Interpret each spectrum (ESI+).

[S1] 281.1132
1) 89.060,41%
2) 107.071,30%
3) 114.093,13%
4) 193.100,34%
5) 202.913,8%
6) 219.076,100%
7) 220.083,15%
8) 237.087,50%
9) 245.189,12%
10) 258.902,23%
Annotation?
Best ion formula, uncertain: C13H17N2O5+. A better scan would help confirm this. Retention time: 0.5 min.
Structure candidates for C13H18N2O6 [M+H-H2O]+, most likely first: 0.16 Cc1ccc(NC(=O)OCCO)cc1NC(=O)OCCO | 0.84 something else
Fragment ions: 89.060 C4H9O2+ | 107.071 C4H11O3+ | 114.093 C6H12NO+ | 193.100 C10H13N2O2+ | 219.076 C11H11N2O3+ | 237.087 C11H13N2O4+

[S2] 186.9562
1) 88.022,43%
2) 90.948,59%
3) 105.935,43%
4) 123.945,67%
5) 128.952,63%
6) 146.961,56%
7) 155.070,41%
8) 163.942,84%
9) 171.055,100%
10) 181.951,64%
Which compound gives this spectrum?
Reads as inorganic or metal-containing ion. Retention time: 0.5 min.

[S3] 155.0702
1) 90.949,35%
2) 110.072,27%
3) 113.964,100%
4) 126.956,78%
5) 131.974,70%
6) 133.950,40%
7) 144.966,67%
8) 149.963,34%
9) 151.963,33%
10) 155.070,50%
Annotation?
Best ion formula, uncertain: C8H11O3+. May be an in-source fragment. Some main peaks are unassigned, so the spectrum may be mixed. Retention time: 0.3 min.

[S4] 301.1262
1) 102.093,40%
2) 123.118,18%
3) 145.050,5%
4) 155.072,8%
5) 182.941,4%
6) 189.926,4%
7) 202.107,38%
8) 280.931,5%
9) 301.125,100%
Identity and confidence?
Low-mass fragments fit 123.118 C9H15+. Retention time: 0.5 min.

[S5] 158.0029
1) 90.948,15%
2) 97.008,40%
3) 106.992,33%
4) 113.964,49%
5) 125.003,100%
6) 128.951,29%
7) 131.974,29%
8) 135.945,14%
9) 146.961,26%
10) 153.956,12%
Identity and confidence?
Reads as inorganic or metal-containing ion. Retention time: 0.4 min.

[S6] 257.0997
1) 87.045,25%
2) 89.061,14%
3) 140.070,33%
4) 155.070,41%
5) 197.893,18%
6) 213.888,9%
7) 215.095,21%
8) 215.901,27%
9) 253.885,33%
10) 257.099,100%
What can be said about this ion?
The ion is C10H18NaO6+. Another ion of the same compound would help confirm this. Retention time: 0.3 min.

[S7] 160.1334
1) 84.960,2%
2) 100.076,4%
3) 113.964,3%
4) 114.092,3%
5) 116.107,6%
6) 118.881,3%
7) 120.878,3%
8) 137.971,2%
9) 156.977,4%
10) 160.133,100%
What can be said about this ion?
The ion is C8H18NO2+. Retention time: 0.3 min.

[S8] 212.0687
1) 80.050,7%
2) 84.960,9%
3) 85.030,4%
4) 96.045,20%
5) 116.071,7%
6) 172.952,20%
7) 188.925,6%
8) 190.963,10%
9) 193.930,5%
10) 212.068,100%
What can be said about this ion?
Best ion formula, uncertain: C8H15KNO3+. Another ion of the same compound would help confirm this. Retention time: 0.3 min.

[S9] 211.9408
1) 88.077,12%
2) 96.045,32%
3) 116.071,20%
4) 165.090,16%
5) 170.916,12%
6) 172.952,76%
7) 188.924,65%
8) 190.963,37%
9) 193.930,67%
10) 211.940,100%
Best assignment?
Reads as iron adduct ion (FeC3H7NO4Cl+). Retention time: 0.4 min.

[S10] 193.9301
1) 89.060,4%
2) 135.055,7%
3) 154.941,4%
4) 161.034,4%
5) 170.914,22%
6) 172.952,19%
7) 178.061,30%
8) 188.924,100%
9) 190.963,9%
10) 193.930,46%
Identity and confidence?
Reads as iron adduct ion (FeC3H5NO3Cl+). Retention time: 0.4 min.

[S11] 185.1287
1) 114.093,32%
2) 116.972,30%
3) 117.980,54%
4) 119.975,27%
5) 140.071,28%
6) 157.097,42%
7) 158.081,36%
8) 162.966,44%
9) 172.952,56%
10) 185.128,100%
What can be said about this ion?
Best ion formula, uncertain: C9H17N2O2+. A better scan would help confirm this. Some main peaks are unassigned, so the spectrum may be mixed. Retention time: 0.4 min.

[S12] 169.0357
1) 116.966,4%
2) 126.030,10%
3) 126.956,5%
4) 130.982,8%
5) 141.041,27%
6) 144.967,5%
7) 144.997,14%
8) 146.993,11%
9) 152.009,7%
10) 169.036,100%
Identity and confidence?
[M+H]+ of C5H4N4O3; a weak lead is Uric acid, O=c1[nH]c(=O)c2[nH]c(O)nc2[nH]1 or something close to it. Retention time: 0.4 min.
Structure candidates for C5H4N4O3 [M+H]+, most likely first: 0.48 Uric acid, O=c1[nH]c(=O)c2[nH]c(O)nc2[nH]1 | 0.03 2,4-dihydro-1H-pyrazolo[4,3-d]pyrimidine-3,5,7-trione, O=c1[nH]c(=O)c2[nH][nH]c(=O)c2[nH]1 | 0.49 something else
Fragment ions: 126.030 C4H4N3O2+ | 141.041 C4H5N4O2+ | 169.036 precursor

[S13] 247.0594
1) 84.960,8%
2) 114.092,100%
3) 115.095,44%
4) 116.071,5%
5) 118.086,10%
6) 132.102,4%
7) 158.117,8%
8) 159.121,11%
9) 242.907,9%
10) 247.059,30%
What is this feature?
Low-mass fragments fit 118.086 C5H12NO2+, 116.071 C5H10NO2+. Retention time: 0.3 min.

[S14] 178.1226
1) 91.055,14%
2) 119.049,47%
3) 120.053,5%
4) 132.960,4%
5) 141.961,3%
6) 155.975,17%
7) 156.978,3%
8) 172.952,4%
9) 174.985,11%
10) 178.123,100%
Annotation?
Best ion formula, uncertain: C11H16NO+. Retention time: 0.2 min.
Fragment ions: 91.055 C7H7+ | 119.049 C8H7O+ | 178.123 precursor

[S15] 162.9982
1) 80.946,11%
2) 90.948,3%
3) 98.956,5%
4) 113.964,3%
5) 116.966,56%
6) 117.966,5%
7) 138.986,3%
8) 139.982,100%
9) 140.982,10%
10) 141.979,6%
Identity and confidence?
Reads as inorganic or metal-containing ion. Retention time: 0.2 min.

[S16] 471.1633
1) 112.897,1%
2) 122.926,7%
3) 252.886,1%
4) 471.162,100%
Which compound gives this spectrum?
The ion is C20H32KO10+. Another ion of the same compound would help confirm this. Retention time: 0.3 min.

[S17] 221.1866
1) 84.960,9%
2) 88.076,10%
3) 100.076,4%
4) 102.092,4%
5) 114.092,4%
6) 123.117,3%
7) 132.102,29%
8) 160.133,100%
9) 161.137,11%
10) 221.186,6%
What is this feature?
C10H25N2O3+; most likely C10H24N2O3 as [M+H]+. No structure assigned. Retention time: 0.3 min.
Fragment ions: 88.076 C4H10NO+ | 100.076 C5H10NO+ | 132.102 C6H14NO2+ | 160.133 C8H18NO2+ | 221.186 precursor

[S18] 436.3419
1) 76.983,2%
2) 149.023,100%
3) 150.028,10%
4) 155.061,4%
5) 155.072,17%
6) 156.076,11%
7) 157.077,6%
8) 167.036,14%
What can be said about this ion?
C26H46NO4+; most likely C26H42O4 as [M+NH4]+. No structure assigned. Likely class: Benzene and substituted derivatives. A better scan would help confirm this. Retention time: 0.2 min.
Structure candidates for C26H42O4 [M+NH4]+, most likely first: 0.07 Dinonyl phthalate, CCCCCCCCCOC(=O)c1ccccc1C(=O)OCCCCCCCCC | 0.03 dinonan-2-yl benzene-1,3-dicarboxylate, CCCCCCCC(C)OC(=O)c1cccc(C(=O)OC(C)CCCCCCC)c1 | 0.90 something else
Fragment ions: 149.023 C8H5O3+ | 167.036 C8H7O4+

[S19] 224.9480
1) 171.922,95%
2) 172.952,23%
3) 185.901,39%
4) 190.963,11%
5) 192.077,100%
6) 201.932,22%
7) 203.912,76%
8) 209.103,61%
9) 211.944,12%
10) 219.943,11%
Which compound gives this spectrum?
Reads as inorganic or metal-containing ion. Retention time: 0.4 min.

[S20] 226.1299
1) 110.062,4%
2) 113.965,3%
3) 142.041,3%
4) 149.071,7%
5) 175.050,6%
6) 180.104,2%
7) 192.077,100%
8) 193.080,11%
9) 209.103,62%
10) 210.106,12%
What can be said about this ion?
Best ion formula, uncertain: C9H16N5O2+. Some main peaks are unassigned, so the spectrum may be mixed. Retention time: 0.5 min.

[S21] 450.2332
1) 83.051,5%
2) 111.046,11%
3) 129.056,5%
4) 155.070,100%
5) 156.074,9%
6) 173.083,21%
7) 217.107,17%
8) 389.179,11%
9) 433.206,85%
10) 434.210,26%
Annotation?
[M+NH4]+ of C20H32O10, probably 1,4,7,14,17,20-hexaoxacyclohexacosane-8,13,21,26-tetrone, O=C1CCCCC(=O)OCCOCCOC(=O)CCCCC(=O)OCCOCCO1. Likely class: Carboxylic acids and derivatives. Retention time: 0.3 min.
Structure candidates for C20H32O10 [M+NH4]+, most likely first: 0.74 1,4,7,14,17,20-hexaoxacyclohexacosane-8,13,21,26-tetrone, O=C1CCCCC(=O)OCCOCCOC(=O)CCCCC(=O)OCCOCCO1 | 0.26 something else
Fragment ions: 83.051 C5H7O+ | 111.046 C6H7O2+ | 129.056 C6H9O3+ | 389.179 C18H29O9+ | 433.206 C20H33O10+

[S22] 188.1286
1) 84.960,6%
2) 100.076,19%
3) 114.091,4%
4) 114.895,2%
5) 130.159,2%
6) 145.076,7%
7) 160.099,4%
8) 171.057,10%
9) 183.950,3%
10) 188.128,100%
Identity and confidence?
Best ion formula, uncertain: C9H18NO3+. Retention time: 0.3 min.

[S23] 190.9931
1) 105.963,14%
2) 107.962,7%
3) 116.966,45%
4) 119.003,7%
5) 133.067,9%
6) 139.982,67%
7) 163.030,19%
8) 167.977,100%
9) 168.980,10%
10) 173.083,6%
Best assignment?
Reads as inorganic or metal-containing ion. Retention time: 0.2 min.

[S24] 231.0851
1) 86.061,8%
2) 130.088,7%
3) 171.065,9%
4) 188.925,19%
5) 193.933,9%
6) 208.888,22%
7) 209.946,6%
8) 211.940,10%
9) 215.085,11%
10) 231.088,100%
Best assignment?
Mass differences fit C2H4O2 to 171.065. Low-mass fragments fit 86.061 C4H8NO+. Retention time: 0.4 min.

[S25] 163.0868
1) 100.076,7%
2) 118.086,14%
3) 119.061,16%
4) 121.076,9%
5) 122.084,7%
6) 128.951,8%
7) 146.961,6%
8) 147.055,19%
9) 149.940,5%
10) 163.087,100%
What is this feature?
C9H11N2O+; most likely C9H10N2O as [M+H]+. No structure assigned. Retention time: 0.4 min.

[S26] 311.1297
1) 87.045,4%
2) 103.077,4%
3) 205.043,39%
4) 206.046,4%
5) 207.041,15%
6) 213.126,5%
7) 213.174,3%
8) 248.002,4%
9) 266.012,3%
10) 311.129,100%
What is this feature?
Low-mass fragments fit 87.045 C4H7O2+. Retention time: 0.5 min.

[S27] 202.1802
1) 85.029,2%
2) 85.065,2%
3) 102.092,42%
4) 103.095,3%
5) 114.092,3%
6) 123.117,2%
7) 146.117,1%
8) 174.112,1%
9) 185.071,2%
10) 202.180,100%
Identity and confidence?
[M+H]+ of C11H23NO2, probably 4-Hydroxy-1-(2-hydroxyethyl)-2,2,6,6-tetramethylpiperidine, CC1(C)CC(O)CC(C)(C)N1CCO. Likely class: Piperidines. Retention time: 0.4 min.
Structure candidates for C11H23NO2 [M+H]+, most likely first: 0.77 4-Hydroxy-1-(2-hydroxyethyl)-2,2,6,6-tetramethylpiperidine, CC1(C)CC(O)CC(C)(C)N1CCO | 0.03 1-hydroxy-2,2,6-trimethyl-6-propylpiperidin-4-ol, CCCC1(C)CC(O)CC(C)(C)N1O | 0.20 something else
Fragment ions: 85.029 C4H5O2+ | 85.065 C5H9O+ | 102.092 C5H12NO+ | 114.092 C6H12NO+ | 123.117 C9H15+ | 202.180 precursor

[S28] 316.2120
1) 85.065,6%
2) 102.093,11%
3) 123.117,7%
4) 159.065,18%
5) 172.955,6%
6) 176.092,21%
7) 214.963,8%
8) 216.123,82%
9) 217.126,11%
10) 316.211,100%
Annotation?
Tentatively COC(=O)CCC(=O)OCCN1C(C)(C)CC(O)CC1(C)C (C16H29NO5, [M+H]+). Retention time: 0.4 min.
Structure candidates for C16H29NO5 [M+H]+, most likely first: 0.63 COC(=O)CCC(=O)OCCN1C(C)(C)CC(O)CC1(C)C | 0.06 C=C(CC(=O)OC)OOCCN1C(C)(C)CC(O)CC1(C)C | 0.03 COC(=O)CCC(=O)OCCN1C(C)(C)CCC(O)C1(C)C | 0.28 something else
Fragment ions: 85.065 C5H9O+ | 102.093 C5H12NO+ | 123.117 C9H15+ | 159.065 C7H11O4+ | 176.092 C7H14NO4+ | 216.123 C10H18NO4+ | 316.211 precursor

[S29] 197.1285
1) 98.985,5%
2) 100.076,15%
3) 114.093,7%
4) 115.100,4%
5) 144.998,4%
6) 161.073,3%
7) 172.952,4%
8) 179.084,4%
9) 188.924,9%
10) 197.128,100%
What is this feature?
Best ion formula, uncertain: C10H17N2O2+. Retention time: 0.4 min.

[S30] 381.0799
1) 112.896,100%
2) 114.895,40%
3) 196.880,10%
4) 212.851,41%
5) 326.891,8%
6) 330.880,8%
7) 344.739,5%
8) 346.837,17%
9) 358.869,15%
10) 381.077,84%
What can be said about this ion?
Reads as inorganic or metal-containing ion. Retention time: 0.3 min.

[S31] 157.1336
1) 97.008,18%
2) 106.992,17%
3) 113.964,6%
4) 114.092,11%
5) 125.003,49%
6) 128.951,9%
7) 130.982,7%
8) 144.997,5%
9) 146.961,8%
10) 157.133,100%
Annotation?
Best ion formula, uncertain: C8H17N2O+. A better scan would help confirm this. Retention time: 0.4 min.

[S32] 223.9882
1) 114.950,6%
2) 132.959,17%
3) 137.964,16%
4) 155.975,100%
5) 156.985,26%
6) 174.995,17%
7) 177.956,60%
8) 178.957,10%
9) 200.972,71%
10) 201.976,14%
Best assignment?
Reads as inorganic or metal-containing ion. Retention time: 0.2 min.

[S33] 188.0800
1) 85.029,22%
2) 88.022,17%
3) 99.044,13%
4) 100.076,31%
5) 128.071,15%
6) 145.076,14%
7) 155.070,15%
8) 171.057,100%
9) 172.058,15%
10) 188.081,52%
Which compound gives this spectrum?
Best ion formula, uncertain: C8H11N3NaO+. Another ion of the same compound would help confirm this. Retention time: 0.4 min.

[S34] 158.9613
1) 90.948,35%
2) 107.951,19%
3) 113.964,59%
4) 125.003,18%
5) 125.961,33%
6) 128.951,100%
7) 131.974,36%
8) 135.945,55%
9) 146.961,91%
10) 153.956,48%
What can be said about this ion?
Reads as inorganic or metal-containing ion. Retention time: 0.3 min.

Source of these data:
Organism or sample type: Homo sapiens
MS platform: Q Exactive
Study design: Swabs from human lips, tongue and teeth were profiled by LC-MS/MS to build a 3D spatial map of mouth metabolites.
Preparation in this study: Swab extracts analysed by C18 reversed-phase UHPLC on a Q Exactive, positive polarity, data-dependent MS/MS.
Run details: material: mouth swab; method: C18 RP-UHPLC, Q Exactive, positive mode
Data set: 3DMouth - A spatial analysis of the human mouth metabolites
